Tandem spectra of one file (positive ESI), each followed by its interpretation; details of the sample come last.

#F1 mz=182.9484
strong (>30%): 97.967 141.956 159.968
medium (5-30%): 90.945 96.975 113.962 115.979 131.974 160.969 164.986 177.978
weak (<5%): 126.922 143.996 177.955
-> Reads as inorganic or metal-containing ion. Estimated probability 0.80. Eluted at 0.7 min.

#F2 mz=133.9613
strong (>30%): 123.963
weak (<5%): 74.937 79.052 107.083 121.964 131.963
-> Reads as inorganic or metal-containing ion. Estimated probability 0.80. Eluted at 9.2 min.

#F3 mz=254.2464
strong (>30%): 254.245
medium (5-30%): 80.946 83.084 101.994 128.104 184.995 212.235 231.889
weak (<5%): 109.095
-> Tentative composition C16H32NO+. A better scan would help confirm this. Eluted at 10.2 min.

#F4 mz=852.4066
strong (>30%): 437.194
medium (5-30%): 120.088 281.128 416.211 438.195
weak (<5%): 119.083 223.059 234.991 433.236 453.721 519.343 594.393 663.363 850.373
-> Tentative composition C48H60NaO12+. The selected precursor is its M+1 isotope peak. Estimated probability 0.69. Eluted at 5.2 min.

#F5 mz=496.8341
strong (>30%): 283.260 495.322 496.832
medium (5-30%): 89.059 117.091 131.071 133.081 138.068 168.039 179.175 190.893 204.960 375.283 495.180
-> Low-mass fragments fit 168.039 C6H6N3O3+, 131.071 C6H11O3+, 117.091 C6H13O2+, 89.059 C4H9O2+. Eluted at 7.7 min.

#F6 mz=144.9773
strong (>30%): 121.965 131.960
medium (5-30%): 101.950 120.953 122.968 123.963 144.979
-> Reads as inorganic or metal-containing ion. Estimated probability 0.80. Eluted at 4.6 min.

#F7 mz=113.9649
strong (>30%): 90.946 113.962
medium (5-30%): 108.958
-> Reads as inorganic or metal-containing ion. Estimated probability 0.80. Eluted at 2.0 min.

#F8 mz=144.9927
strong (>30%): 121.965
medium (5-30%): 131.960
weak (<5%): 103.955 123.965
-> Reads as inorganic or metal-containing ion. Estimated probability 0.80. Eluted at 8.6 min.

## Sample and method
Organism: Homo sapiens
MS platform: maXis
Preparation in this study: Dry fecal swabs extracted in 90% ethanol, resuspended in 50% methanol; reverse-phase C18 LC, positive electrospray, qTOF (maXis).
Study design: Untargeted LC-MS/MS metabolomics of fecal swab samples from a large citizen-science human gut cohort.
Clinical group: healthy
Extract: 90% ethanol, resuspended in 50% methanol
Material: feces
Study: AmericanGut3K dataset
Accession: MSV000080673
